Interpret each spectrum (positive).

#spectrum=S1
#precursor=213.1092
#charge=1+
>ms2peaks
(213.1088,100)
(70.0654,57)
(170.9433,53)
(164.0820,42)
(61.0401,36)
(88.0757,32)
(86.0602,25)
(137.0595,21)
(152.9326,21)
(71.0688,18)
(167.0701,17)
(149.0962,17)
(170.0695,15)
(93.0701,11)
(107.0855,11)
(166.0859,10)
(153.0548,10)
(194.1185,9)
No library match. Formula: undetermined. By mass alone: 153.0548 C8H9O3+, 88.0757 C4H10NO+. Retention 84 s.

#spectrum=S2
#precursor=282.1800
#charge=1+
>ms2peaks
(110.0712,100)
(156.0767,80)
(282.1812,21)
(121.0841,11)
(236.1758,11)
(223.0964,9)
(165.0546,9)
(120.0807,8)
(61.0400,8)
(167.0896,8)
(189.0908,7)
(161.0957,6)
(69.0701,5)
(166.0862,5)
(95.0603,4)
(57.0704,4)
Peaks explained: 236.1758 C13H22N3O+, 156.0767 C6H10N3O2+, 110.0712 C5H8N3+. [M+H]+ of C14H23N3O3; probably 3-(1H-imidazol-5-yl)-2-(octanoylamino)propanoic acid, CCCCCCCC(=O)NC(Cc1cnc[nH]1)C(=O)O or a near isomer. Confidence 0.86. Retention 188 s.
Possible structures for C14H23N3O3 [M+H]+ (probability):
  3-(1H-imidazol-5-yl)-2-(octanoylamino)propanoic acid, CCCCCCCC(=O)NC(Cc1cnc[nH]1)C(=O)O 0.17
  none of these 0.83

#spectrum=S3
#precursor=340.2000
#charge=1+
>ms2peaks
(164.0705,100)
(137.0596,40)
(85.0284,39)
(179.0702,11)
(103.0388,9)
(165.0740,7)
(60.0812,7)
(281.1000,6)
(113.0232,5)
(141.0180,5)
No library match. Formula: undetermined. By mass alone: 103.0388 C4H7O3+, 85.0284 C4H5O2+, 60.0812 C3H10N+. Retention 136 s.

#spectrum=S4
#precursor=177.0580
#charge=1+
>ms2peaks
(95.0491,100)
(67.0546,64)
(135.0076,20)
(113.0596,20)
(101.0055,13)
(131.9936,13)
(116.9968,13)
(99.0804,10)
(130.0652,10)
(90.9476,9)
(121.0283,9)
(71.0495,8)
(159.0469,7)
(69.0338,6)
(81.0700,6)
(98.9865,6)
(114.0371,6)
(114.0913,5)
Peaks explained: 95.0491 C6H7O+, 67.0546 C5H7+. Likely formula C7H12O3S ([M+H]+, ion C7H13O3S+). Confidence 0.76. Retention 49 s.

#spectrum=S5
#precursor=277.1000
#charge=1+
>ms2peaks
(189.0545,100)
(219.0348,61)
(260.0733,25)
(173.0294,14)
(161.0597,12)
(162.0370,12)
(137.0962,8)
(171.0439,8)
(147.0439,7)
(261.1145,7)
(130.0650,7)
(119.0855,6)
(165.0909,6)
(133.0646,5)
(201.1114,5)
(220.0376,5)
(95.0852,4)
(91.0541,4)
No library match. Formula: undetermined. Losses from the precursor: NH3 to 260.0733. By mass alone: 137.0962 C9H13O+, 130.0650 C9H8N+, 119.0855 C9H11+. Retention 165 s.

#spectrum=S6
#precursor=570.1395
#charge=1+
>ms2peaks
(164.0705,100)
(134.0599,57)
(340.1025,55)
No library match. Tentative formulas, best first: C31H24NO10+ (score 0.67, explains 75%). If C31H24NO10+: peaks explained: 164.0705 C9H10NO2+, 134.0599 C8H8NO+. Retention 69 s.

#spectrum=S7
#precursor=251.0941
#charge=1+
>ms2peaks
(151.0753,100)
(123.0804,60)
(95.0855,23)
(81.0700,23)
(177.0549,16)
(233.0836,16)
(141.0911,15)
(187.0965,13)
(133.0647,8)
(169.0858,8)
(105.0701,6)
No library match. Tentative formulas, best first: C13H16ClN2O+ (score 0.54, explains 73%); C10H19O5S+ (score 0.41, explains 84%). Top candidate: [M+H]+ of C13H15ClN2O. If C13H16ClN2O+: fragment formulas: 123.0804 C8H11O+, 95.0855 C7H11+, 81.0700 C6H9+. Losses from the precursor: H2O to 233.0836. Retention 111 s.

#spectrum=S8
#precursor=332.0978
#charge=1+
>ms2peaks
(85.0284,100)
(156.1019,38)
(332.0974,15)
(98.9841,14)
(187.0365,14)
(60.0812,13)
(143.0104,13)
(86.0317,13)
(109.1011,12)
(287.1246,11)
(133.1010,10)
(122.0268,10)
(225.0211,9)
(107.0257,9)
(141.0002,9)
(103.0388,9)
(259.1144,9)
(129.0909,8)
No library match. Tentative formulas, best first: C14H22NO4S2+ (score 0.10, explains 68%). By mass alone: 156.1019 C8H14NO2+, 85.0284 C4H5O2+, 60.0812 C3H10N+. Retention 170 s.

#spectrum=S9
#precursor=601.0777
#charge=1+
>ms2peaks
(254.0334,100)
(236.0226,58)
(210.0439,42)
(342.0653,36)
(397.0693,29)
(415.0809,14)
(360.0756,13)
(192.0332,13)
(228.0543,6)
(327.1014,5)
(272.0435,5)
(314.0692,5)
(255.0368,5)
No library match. Tentative formulas, best first: C23H25N2O13S2+ (score 0.43, explains 95%). Retention 86 s.

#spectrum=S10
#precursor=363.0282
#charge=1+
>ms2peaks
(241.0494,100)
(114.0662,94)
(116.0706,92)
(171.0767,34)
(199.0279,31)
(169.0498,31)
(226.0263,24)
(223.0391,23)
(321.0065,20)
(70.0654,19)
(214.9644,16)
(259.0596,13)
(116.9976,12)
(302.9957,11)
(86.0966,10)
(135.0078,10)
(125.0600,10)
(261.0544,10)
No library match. Formula: undetermined. By mass alone: 116.0706 C5H10NO2+, 114.0662 C4H8N3O+, 70.0654 C4H8N+. Retention 59 s.

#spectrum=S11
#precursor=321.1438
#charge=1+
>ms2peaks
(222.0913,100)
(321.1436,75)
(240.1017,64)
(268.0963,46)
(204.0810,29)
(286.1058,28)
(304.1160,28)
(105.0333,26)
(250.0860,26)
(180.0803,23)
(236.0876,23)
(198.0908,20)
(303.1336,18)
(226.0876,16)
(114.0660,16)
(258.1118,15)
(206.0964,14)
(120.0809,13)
Peaks explained: 268.0963 C16H14NO3+, 240.1017 C15H14NO2+, 222.0913 C15H12NO+, 204.0810 C15H10N+. Likely formula C16H20N2O5 ([M+H]+, ion C16H21N2O5+). Confidence 0.79. Retention 85 s.

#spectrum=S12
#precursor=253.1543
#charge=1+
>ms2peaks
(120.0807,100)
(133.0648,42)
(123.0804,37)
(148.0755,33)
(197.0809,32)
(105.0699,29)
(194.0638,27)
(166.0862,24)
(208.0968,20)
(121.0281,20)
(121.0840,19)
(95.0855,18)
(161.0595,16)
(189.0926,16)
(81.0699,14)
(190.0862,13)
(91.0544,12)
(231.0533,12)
Fragments: 166.0862 C9H12NO2+, 148.0755 C9H10NO+, 133.0648 C9H9O+, 123.0804 C8H11O+, 120.0807 C8H10N+, 105.0699 C8H9+. Tentative composition C13H21N2O3+. Confidence 0.57. Retention 155 s.

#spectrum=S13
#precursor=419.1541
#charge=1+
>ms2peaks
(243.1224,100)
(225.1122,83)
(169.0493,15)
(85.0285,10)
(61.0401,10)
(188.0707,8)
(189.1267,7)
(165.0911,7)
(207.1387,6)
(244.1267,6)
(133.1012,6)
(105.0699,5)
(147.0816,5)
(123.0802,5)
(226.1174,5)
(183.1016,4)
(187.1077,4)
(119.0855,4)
Main product ions: 243.1224 C12H19O5+, 225.1122 C12H17O4+, 169.0493 C8H9O4+. Likely formula C18H26O11 ([M+H]+, ion C18H27O11+). Confidence 0.82. Retention 164 s.

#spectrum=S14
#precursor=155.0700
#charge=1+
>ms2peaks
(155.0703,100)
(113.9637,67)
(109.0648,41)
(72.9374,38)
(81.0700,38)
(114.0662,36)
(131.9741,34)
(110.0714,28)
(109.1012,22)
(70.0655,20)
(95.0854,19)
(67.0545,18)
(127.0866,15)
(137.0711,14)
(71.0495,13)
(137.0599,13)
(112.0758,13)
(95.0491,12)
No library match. Formula: undetermined. Losses from the precursor: H2O to 137.0599, CH2O2 to 109.0648, C2H4O2 to 95.0491, C2H2O3 to 81.0700. By mass alone: 114.0662 C4H8N3O+, 109.0648 C7H9O+, 81.0700 C6H9+. Retention 106 s.

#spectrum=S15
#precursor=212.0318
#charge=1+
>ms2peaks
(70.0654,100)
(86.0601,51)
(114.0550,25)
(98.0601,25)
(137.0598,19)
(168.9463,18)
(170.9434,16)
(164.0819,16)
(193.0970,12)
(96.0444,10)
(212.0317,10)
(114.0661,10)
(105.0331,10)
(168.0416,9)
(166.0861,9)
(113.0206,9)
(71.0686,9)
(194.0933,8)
The ion is C10H7NNaO3+. This ion alone may not settle the call. Retention 77 s.

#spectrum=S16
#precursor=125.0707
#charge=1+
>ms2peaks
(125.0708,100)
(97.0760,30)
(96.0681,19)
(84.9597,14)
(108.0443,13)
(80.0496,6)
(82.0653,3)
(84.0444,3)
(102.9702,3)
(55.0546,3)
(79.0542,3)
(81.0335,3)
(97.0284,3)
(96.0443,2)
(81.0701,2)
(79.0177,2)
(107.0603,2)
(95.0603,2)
Fragment formulas: 108.0443 C6H6NO+, 97.0760 C5H9N2+, 80.0496 C5H6N+. Likely formula C6H8N2O ([M+H]+, ion C6H9N2O+). Confidence 0.80. Retention 177 s.

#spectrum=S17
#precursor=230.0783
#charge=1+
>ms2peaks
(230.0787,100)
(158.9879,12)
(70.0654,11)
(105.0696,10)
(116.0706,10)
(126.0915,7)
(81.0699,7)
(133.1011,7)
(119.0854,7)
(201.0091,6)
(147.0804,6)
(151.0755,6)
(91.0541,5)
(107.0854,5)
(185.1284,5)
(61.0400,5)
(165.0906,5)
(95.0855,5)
Likely formula C11H13NO3 ([M+Na]+, ion C11H13NNaO3+). This ion alone may not settle the call. Confidence 0.82. Retention 163 s.

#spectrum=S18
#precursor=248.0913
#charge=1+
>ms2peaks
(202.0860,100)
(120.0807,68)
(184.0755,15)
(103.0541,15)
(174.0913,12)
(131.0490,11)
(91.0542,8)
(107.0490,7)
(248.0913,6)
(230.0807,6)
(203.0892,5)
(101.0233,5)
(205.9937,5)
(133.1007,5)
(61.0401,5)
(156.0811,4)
Fragment formulas: 202.0860 C12H12NO2+, 184.0755 C12H10NO+, 174.0913 C11H12NO+, 131.0490 C9H7O+, 120.0807 C8H10N+, 103.0541 C8H7+. Tentatively N-succinyl-phenylalanine, O=C(O)CCC(=O)NC(Cc1ccccc1)C(=O)O (C13H15NO5, [M+H-H2O]+). Confidence 0.51. Retention 161 s.
Possible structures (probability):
  N-succinyl-phenylalanine, O=C(O)CCC(=O)NC(Cc1ccccc1)C(=O)O as [M+H-H2O]+ 0.51
  2-(2,5-dioxopyrrolidin-1-yl)-3-phenylpropanoic acid, O=C(O)C(Cc1ccccc1)N1C(=O)CCC1=O as [M+H]+ 0.10
  none of these 0.39

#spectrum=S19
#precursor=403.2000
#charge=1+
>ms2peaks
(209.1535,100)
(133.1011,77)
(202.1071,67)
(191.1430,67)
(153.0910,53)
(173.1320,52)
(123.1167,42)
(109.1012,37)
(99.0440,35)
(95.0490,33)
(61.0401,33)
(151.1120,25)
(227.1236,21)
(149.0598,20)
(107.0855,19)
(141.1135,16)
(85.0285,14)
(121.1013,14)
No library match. Tentative formulas, best first: C17H31N4O5S+ (score 0.09, explains 96%). By mass alone: 173.1320 C13H17+, 133.1011 C10H13+, 123.1167 C9H15+. Retention 116 s.

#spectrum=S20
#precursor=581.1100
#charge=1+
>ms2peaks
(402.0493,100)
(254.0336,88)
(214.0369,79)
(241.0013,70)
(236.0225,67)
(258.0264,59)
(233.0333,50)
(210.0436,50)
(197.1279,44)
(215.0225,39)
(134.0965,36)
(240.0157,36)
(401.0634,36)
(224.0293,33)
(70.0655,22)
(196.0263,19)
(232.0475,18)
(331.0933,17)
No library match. Formula: undetermined. By mass alone: 134.0965 C9H12N+, 70.0655 C4H8N+. Retention 81 s.

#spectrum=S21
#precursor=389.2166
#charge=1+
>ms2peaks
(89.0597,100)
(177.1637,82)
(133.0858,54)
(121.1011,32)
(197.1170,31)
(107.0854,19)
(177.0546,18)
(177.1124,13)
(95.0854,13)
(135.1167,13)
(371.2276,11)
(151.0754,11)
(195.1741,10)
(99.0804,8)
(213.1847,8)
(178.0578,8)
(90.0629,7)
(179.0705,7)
Main product ions: 177.1637 C13H21+, 89.0597 C4H9O2+. Likely formula C19H32O8 ([M+H]+, ion C19H33O8+). Confidence 0.90. Retention 144 s.

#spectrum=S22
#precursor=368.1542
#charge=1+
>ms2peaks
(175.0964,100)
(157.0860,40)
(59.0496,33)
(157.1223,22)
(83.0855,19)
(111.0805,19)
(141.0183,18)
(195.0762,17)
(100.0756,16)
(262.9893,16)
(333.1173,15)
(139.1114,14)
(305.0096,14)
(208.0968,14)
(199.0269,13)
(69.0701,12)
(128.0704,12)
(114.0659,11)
Assigned ions: 175.0964 C8H15O4+, 157.0860 C8H13O3+. Tentative composition C14H26NO10+. Confidence 0.70. Retention 122 s.

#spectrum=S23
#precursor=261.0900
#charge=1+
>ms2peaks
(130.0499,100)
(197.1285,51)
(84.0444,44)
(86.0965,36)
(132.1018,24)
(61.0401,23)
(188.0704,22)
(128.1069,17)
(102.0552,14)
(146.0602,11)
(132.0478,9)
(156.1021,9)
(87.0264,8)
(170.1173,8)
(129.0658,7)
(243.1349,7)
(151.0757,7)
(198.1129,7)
Fragment formulas: 197.1285 C10H17N2O2+, 132.1018 C6H14NO2+, 130.0499 C5H8NO3+, 128.1069 C7H14NO+, 86.0965 C5H12N+, 84.0444 C4H6NO+. Likely formula C10H16N2O4S ([M+H]+, ion C10H17N2O4S+). Confidence 0.84. Retention 72 s.

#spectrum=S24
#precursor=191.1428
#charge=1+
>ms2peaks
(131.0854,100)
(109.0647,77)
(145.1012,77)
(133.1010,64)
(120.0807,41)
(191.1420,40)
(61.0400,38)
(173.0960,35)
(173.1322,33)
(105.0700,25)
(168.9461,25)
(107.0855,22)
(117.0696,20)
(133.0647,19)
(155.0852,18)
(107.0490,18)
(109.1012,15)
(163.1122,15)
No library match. Tentative formulas, best first: C13H19O+ (score 0.85, explains 72%). If C13H19O+: fragment formulas: 145.1012 C11H13+, 131.0854 C10H11+, 109.0647 C7H9O+. Losses from the precursor: H2O to 173.1322, C2H4 to 163.1122, C2H6O to 145.1012. Retention 156 s.

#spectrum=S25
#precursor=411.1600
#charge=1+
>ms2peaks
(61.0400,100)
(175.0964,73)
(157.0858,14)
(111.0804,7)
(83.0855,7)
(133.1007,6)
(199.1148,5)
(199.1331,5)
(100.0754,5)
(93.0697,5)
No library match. Formula: undetermined. By mass alone: 157.0858 C8H13O3+, 111.0804 C7H11O+, 83.0855 C6H11+. Retention 133 s.

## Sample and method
Species: Homo sapiens
Mass spectrometer: Q Exactive
Preparation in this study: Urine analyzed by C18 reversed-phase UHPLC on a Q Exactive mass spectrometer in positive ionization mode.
Sample metadata: method: C18 RP-UHPLC positive mode, Q Exactive; material: urine; clinical group: healthy
Data set: SEED Grants - - Urine
Tags: GNPS, Urine, SEED Grants, Metabolomics
